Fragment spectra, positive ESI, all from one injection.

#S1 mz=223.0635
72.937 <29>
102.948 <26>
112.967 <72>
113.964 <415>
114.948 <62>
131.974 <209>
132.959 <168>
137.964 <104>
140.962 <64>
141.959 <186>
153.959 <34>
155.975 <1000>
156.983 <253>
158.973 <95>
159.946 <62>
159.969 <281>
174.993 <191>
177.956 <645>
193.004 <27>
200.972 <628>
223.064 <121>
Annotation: Likely inorganic or metal-containing ion. It comes off at 491 s.

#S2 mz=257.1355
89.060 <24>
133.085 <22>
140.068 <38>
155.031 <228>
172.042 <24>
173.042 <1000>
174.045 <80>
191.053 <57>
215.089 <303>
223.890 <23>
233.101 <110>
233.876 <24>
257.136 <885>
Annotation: Mass differences fit C3H6 to 215.089. Tentative formulas, best first: C17H21S+ (score 0.13, explains 37%). It comes off at 442 s.

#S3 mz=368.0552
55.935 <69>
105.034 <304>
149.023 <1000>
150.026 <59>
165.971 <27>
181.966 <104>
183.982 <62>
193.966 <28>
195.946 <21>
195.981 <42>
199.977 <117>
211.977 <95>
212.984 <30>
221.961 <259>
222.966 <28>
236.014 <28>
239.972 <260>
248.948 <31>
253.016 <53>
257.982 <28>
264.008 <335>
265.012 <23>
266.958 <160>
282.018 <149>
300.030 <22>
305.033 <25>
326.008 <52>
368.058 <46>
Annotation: Tentative formulas, best first: C14H14N3O7S+ (score 0.32, explains 94%). It comes off at 441 s.

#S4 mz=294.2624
57.070 <109> (C4H9+)
67.025 <59>
71.086 <340> (C5H11+)
75.045 <61>
85.101 <290> (C6H13+)
89.060 <1000>
120.886 <72>
133.086 <286>
151.096 <641> (C6H15O4+)
187.865 <78>
226.894 <116>
229.960 <74>
248.902 <97>
277.237 <147> (C15H33O4+)
Annotation: [M+NH4]+ of C15H32O4; best candidate, uncertain: 2-[2-(2-nonoxyethoxy)ethoxy]ethanol, CCCCCCCCCOCCOCCOCCO. It comes off at 432 s.
Possible structures for C15H32O4 [M+NH4]+ (probability): 2-[2-(2-nonoxyethoxy)ethoxy]ethanol, CCCCCCCCCOCCOCCOCCO (51%); 2-[2-[2-(7-methyloctoxy)ethoxy]ethoxy]ethanol, CC(C)CCCCCCOCCOCCOCCO (3%); something else (46%)

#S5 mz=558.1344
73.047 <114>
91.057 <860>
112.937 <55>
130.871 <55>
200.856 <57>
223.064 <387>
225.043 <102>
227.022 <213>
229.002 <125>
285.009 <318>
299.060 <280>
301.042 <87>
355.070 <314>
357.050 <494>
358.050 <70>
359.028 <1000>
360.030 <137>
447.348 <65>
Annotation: Likely siloxane background ion. It comes off at 475 s.

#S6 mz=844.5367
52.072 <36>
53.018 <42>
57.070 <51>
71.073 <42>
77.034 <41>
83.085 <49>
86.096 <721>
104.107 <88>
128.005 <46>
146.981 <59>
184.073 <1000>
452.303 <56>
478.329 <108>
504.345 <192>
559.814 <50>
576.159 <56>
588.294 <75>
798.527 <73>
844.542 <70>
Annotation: Unknown. It comes off at 492 s.

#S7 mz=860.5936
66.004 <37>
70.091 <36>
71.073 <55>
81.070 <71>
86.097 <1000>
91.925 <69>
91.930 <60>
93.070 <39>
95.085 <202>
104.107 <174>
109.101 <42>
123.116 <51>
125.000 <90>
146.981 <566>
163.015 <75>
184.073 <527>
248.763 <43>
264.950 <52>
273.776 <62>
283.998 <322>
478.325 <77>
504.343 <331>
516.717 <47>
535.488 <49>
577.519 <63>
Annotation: Unassigned. It comes off at 511 s.

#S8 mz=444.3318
57.070 <459> (C4H9+ (piece *C(C)(C)C))
86.096 <42>
89.060 <773>
121.065 <727> (C8H9O+)
133.086 <609>
147.081 <83> (C10H11O+)
165.091 <476> (C10H13O2+)
177.113 <80>
184.074 <43>
192.963 <38>
209.117 <218> (C12H17O3+)
232.928 <49>
233.190 <225> (C16H25O+ (piece *CCOc1ccc(C(C)(C)CC(C)(C)C)cc1))
277.216 <285>
315.181 <1000> (C16H27O6+ (piece *c1ccc(OCCOCCOCCOCCOCCO)cc1))
316.182 <78>
427.304 <308> (C24H43O6+)
Annotation: [M+NH4]+ of C24H42O6, probably CC(C)(C)CC(C)(C)c1ccc(OCCOCCOCCOCCOCCO)cc1. It comes off at 469 s.
Possible structures for C24H42O6 [M+NH4]+ (probability): CC(C)(C)CC(C)(C)c1ccc(OCCOCCOCCOCCOCCO)cc1 (77%); something else (23%)

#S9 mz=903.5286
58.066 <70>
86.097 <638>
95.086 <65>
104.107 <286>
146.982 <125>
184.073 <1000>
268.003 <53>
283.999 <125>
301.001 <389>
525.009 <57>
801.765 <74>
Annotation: Not annotated. It comes off at 497 s.

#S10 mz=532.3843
52.938 <38>
57.070 <513> (C4H9+ (piece *C(C)(C)C))
84.899 <35>
87.044 <77> (C4H7O2+)
89.060 <1000>
121.065 <429> (C8H9O+)
133.086 <599>
134.017 <43>
147.080 <91> (C10H11O+)
165.091 <227> (C10H13O2+)
177.112 <260>
209.118 <75> (C12H17O3+)
233.190 <265> (C16H25O+ (piece *CCOc1ccc(C(C)(C)CC(C)(C)C)cc1))
277.216 <346> (C18H29O2+ (piece *CCOCCOc1ccc(C(C)(C)CC(C)(C)C)cc1))
321.242 <57>
386.043 <51>
403.234 <250> (C20H35O8+ (piece *c1ccc(OCCOCCOCCOCCOCCOCCOCCO)cc1))
442.161 <48>
446.299 <51>
447.346 <57>
515.355 <301> (C28H51O8+)
Annotation: [M+NH4]+ of C28H50O8, probably CC(C)(C)CC(C)(C)c1ccc(OCCOCCOCCOCCOCCOCCOCCO)cc1. It comes off at 467 s.
Possible structures for C28H50O8 [M+NH4]+ (probability): CC(C)(C)CC(C)(C)c1ccc(OCCOCCOCCOCCOCCOCCOCCO)cc1 (77%); something else (23%)

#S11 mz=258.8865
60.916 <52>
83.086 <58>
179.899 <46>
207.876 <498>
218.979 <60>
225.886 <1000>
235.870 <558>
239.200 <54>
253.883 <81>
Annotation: Reads as iron adduct ion (Fe2C4H5NO5+). It comes off at 454 s.

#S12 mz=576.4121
57.070 <472> (C4H9+)
87.044 <62> (C4H7O2+)
89.060 <1000> (C4H9O2+)
121.065 <317> (C8H9O+)
133.086 <636> (C6H13O3+)
165.091 <117> (C10H13O2+)
177.112 <106> (C8H17O4+)
223.062 <89>
233.190 <415> (C16H25O+)
277.216 <519> (C18H29O2+)
447.259 <116> (C22H39O9+)
576.410 <310> (precursor)
Annotation: [M+NH4]+ of C30H54O9; best candidate, uncertain: Anapoe-X-114, CC(C)(C)CC(C)(C)c1ccc(OCCOCCOCCOCCOCCOCCOCCOCCO)cc1. It comes off at 466 s.
Possible structures for C30H54O9 [M+NH4]+ (probability): Anapoe-X-114, CC(C)(C)CC(C)(C)c1ccc(OCCOCCOCCOCCOCCOCCOCCOCCO)cc1 (52%); CCCCCCCCc1ccc(OCCOCCOCCOCCOCCOCCOCCOCCO)cc1 (11%); something else (37%)

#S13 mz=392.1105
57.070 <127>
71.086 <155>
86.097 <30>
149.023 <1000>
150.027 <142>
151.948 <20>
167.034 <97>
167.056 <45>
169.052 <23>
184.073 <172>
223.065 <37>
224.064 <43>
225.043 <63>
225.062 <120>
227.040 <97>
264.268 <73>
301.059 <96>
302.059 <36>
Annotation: No annotation. It comes off at 491 s.

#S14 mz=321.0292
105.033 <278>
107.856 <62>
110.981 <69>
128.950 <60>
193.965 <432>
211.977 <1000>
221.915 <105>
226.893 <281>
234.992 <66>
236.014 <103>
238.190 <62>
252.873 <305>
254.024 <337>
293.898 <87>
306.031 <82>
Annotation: Likely inorganic or metal-containing ion. It comes off at 443 s.

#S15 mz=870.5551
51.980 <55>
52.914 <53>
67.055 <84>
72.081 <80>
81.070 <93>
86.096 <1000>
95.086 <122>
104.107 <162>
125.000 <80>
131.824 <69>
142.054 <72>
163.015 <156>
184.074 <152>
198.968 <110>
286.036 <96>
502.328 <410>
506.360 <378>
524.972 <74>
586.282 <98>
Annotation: No confident match or formula. It comes off at 487 s.

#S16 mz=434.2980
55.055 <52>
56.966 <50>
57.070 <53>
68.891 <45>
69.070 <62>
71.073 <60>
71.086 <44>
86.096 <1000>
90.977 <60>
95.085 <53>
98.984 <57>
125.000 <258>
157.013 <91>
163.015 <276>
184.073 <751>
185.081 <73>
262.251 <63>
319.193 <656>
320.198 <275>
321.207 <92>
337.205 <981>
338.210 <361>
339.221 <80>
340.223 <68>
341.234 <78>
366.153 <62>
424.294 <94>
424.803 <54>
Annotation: Not annotated. It comes off at 519 s.

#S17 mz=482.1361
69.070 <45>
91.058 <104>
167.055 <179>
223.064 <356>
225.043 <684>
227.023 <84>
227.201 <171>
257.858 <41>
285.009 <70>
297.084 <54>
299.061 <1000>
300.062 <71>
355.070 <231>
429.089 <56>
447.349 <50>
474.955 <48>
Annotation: Likely siloxane background ion. It comes off at 472 s.

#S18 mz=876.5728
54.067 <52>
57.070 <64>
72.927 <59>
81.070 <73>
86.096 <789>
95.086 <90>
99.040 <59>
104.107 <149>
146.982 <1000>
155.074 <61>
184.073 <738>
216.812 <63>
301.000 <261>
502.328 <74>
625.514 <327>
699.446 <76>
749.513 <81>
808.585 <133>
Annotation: No annotation. It comes off at 485 s.

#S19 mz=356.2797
57.070 <455> (C4H9+)
59.079 <28>
89.060 <384>
90.977 <41>
93.070 <51> (C7H9+)
95.049 <39>
121.065 <684> (C8H9O+)
133.086 <137>
133.856 <38>
139.075 <65> (C8H11O2+)
147.081 <57> (C10H11O+)
165.091 <451> (C10H13O2+)
183.100 <43>
209.116 <35>
220.935 <49>
227.128 <1000> (C12H19O4+)
228.132 <66>
309.901 <69>
319.842 <40>
Annotation: Tentatively CC(C)(C)CC(C)(C)c1ccc(OCCOCCOCCO)cc1 or a related isomer (C20H34O4, [M+NH4]+). It comes off at 469 s.
Possible structures for C20H34O4 [M+NH4]+ (probability): CC(C)(C)CC(C)(C)c1ccc(OCCOCCOCCO)cc1 (42%); something else (58%)

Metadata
Instrument: Q Exactive
Preparation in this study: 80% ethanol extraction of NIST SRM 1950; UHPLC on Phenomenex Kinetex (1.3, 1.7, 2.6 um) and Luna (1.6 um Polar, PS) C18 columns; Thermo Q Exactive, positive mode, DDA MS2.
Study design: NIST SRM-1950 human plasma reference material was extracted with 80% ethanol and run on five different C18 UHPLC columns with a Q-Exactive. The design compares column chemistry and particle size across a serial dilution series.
This injection: run type: pooled QC; method: Luna 1.6 um C18 PS
Study: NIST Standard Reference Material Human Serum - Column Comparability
